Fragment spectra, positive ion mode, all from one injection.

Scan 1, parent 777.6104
184.073 100 "C5H15NO4P+"
185.077 32
186.078 22
637.517 5 "C35H74O7P+"
777.608 8 "C42H86N2O8P+ precursor"
A weak lead: PC 34:1, C42H82NO8P, [M+NH4]+. Another ion of the same compound would help confirm this. Eluted at 9.3 min. Collision energy 22.5.

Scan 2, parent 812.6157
184.073 100 "C5H15NO4P+"
812.617 6 "C46H87NO8P+ precursor"
Ion C46H87NO8P+, likely [M+H]+ of C46H86NO8P; structure open. Eluted at 9.3 min. Collision energy 22.5.

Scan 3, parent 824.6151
184.073 100 "C5H15NO4P+"
Tentative composition C47H87NO8P+. Eluted at 9.3 min. Collision energy 22.5.

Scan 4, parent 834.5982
73.055 12
102.128 16 "C6H16N+"
146.982 30 "C2H5NaO4P+"
184.073 100
539.266 14
651.530 64
775.520 65 "C43H77NaO8P+ (loss of C3H9N)"
834.594 62 "C46H86NNaO8P+ precursor"
Tentative composition C46H86NNaO8P+. Another ion of the same compound would help confirm this. Eluted at 9.3 min. Collision energy 22.5.

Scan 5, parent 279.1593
57.070 3
149.023 100 "C8H5O3+"
205.086 3
Ion C16H23O4+, likely [M+H]+ of C16H22O4; structure open. Eluted at 9.3 min. Collision energy 22.5.
Chance of each structure for C16H22O4 [M+H]+: Dibutyl phthalate, CCCCOC(=O)c1ccccc1C(=O)OCCCC 0.44; Diisobutyl phthalate, CC(C)COC(=O)c1ccccc1C(=O)OCC(C)C 0.08; Butyl isobutyl phthalate, CCCCOC(=O)c1ccccc1C(=O)OCC(C)C 0.07; Octyl hydrogen phthalate, CCCCCCCCOC(=O)c1ccccc1C(=O)O 0.05; something else 0.36

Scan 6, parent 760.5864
184.073 100 "C5H15NO4P+"
760.584 6 "C42H83NO8P+ precursor"
Ion C42H83NO8P+, likely [M+H]+ of C42H82NO8P; structure open. Eluted at 9.4 min. Collision energy 22.5.

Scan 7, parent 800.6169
184.073 100 "C5H15NO4P+"
800.615 6 "C45H87NO8P+ precursor"
Tentative composition C45H87NO8P+. Eluted at 9.4 min. Collision energy 22.5.

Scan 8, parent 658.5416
71.086 3
81.070 3
85.101 5 "C6H13+"
88.112 3
95.086 3
109.101 4 "C8H13+"
239.236 4
293.225 8 "C22H29+"
311.237 3
313.274 100 "C19H37O3+"
385.273 15 "C25H37O3+"
Ion C41H72NO5+, likely [M+NH4]+ of C41H68O5; structure open. Class: Glycerolipids. Eluted at 9.4 min. Collision energy 22.5.

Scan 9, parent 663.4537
53.973 5
458.477 8
475.178 7
495.267 62 "C30H40O4P+"
551.329 100 "C34H48O4P+"
607.391 45 "C38H56O4P+ (loss of C4H8)"
[M+H]+ of C42H63O4P, probably Tris(2,4-di-tert-butylphenyl)phosphate, CC(C)(C)c1ccc(OP(=O)(Oc2ccc(C(C)(C)C)cc2C(C)(C)C)Oc2ccc(C(C)(C)C)cc2C(C)(C)C)c(C(C)(C)C)c1. Eluted at 9.4 min. Collision energy 22.5.
Chance of each structure for C42H63O4P [M+H]+: Tris(2,4-di-tert-butylphenyl)phosphate, CC(C)(C)c1ccc(OP(=O)(Oc2ccc(C(C)(C)C)cc2C(C)(C)C)Oc2ccc(C(C)(C)C)cc2C(C)(C)C)c(C(C)(C)C)c1 0.78; tris(3,5-ditert-butylphenyl) phosphate, CC(C)(C)c1cc(OP(=O)(Oc2cc(C(C)(C)C)cc(C(C)(C)C)c2)Oc2cc(C(C)(C)C)cc(C(C)(C)C)c2)cc(C(C)(C)C)c1 0.04; something else 0.18

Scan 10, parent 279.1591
57.070 3
149.023 100 "C8H5O3+"
205.086 4
Ion C16H23O4+, likely [M+H]+ of C16H22O4; structure open. Eluted at 9.5 min. Collision energy 22.5.
Chance of each structure for C16H22O4 [M+H]+: Dibutyl phthalate, CCCCOC(=O)c1ccccc1C(=O)OCCCC 0.44; Diisobutyl phthalate, CC(C)COC(=O)c1ccccc1C(=O)OCC(C)C 0.08; Butyl isobutyl phthalate, CCCCOC(=O)c1ccccc1C(=O)OCC(C)C 0.07; Octyl hydrogen phthalate, CCCCCCCCOC(=O)c1ccccc1C(=O)O 0.06; something else 0.35

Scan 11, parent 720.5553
88.112 6 "C5H14N+"
102.020 3
184.073 24 "C5H15NO4P+"
368.319 3
579.534 100 "C37H71O4+"
579.619 3
Tentative composition C39H79NO8P+. Eluted at 9.5 min. Collision energy 22.5.

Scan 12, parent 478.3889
88.112 100 "C5H14N+"
Tentative composition C29H52NO4+. Eluted at 9.5 min. Collision energy 22.5.

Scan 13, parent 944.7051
70.087 7
71.958 6
181.786 7
227.222 6
236.238 41 "C16H30N+"
252.268 7 "C17H34N+"
264.269 100 "C18H34N+"
282.277 7
474.454 10 "C28H60NO4+"
500.339 7 "C30H46NO5+"
584.573 26
602.589 82 "C40H76NO2+"
926.685 14
A weak lead: Hex2Cer 40:2;O2, C52H97NO13, [M+H]+. Eluted at 9.5 min. Collision energy 22.5.

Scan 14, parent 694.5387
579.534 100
Tentative composition C37H77NO8P+. A better scan would help confirm this. Eluted at 9.5 min. Collision energy 22.5.

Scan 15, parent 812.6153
184.073 100 "C5H15NO4P+"
812.613 8 "C46H87NO8P+ precursor"
Ion C46H87NO8P+, likely [M+H]+ of C46H86NO8P; structure open. Eluted at 9.6 min. Collision energy 22.5.

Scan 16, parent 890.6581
184.073 100 "C5H15NO4P+"
Probably PC 44:6, C52H92NO8P, as [M+H]+. A better scan would help confirm this. Eluted at 9.6 min. Collision energy 22.5.

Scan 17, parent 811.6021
86.096 29 "C5H12N+"
146.982 94
147.985 3
184.073 68 "C5H15NO4P+"
605.552 4
606.555 23
627.531 20
628.536 72
751.527 10 "C43H76O8P+ (loss of C2H8N2)"
752.528 67
811.601 100 "C45H84N2O8P+ precursor"
Tentative composition C45H84N2O8P+. Another ion of the same compound would help confirm this. Eluted at 9.6 min. Collision energy 22.5.

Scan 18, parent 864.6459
184.073 100 "C5H15NO4P+"
864.637 8 "C50H91NO8P+ precursor"
Ion C50H91NO8P+, likely [M+H]+ of C50H90NO8P; structure open. Eluted at 9.6 min. Collision energy 22.5.

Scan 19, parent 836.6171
79.018 4 "C5H3O+"
86.096 33 "C5H12N+"
93.092 4
146.982 79 "C2H5NaO4P+"
174.812 5
184.074 5
631.563 26
651.527 7
653.547 100
777.540 77 "C43H79NaO8P+ (loss of C3H9N)"
779.302 7
836.614 81 "C46H88NNaO8P+ precursor"
A weak lead: PC 38:2, C46H88NO8P, [M+Na]+. Another ion of the same compound would help confirm this. Eluted at 9.6 min. Collision energy 22.5.

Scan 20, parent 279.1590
57.070 3
149.023 100 "C8H5O3+"
205.086 4
Ion C16H23O4+, likely [M+H]+ of C16H22O4; structure open. Eluted at 9.6 min. Collision energy 22.5.
Chance of each structure for C16H22O4 [M+H]+: Dibutyl phthalate, CCCCOC(=O)c1ccccc1C(=O)OCCCC 0.44; Diisobutyl phthalate, CC(C)COC(=O)c1ccccc1C(=O)OCC(C)C 0.08; Butyl isobutyl phthalate, CCCCOC(=O)c1ccccc1C(=O)OCC(C)C 0.07; Octyl hydrogen phthalate, CCCCCCCCOC(=O)c1ccccc1C(=O)O 0.06; something else 0.35

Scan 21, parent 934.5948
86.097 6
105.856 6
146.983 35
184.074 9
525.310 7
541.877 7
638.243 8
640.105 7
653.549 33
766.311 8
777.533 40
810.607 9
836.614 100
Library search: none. Formula: undetermined. Neutral losses: H3PO4 to 836.614. Low-mass fragments fit 86.097 C5H12N+. Eluted at 9.6 min. Collision energy 22.5.

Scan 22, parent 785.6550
184.073 100 "C5H15NO4P+"
Probably SM 40:2;O2, C45H89N2O6P, as [M+H]+. Eluted at 9.6 min. Collision energy 22.5.

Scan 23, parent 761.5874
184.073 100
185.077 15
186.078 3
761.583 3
Probably PC 34:1, C42H82NO8P, as [M+H]+. What was isolated is the M+1 isotope of that ion. The spectrum may be mixed. Eluted at 9.6 min. Collision energy 22.5.

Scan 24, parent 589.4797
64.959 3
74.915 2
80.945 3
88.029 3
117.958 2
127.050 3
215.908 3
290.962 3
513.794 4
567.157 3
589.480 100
Composition C35H66NaO5+; not identified further. Another ion of the same compound would help confirm this. Eluted at 9.7 min. Collision energy 22.5.

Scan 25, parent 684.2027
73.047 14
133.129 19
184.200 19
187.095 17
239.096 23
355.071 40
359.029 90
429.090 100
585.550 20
Likely siloxane background ion. Eluted at 9.7 min. Collision energy 22.5.

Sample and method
Sample origin: Homo sapiens
MS platform: Thermo Q Exactive Orbitrap
Material: HepG2 cells
Strain: HepG2
Treatment: desaturase inhibitor
Method: Reversed phase; Acquity CSH C18 (100 x 2.1mm, 1.7um)
Time: 24 h
Study: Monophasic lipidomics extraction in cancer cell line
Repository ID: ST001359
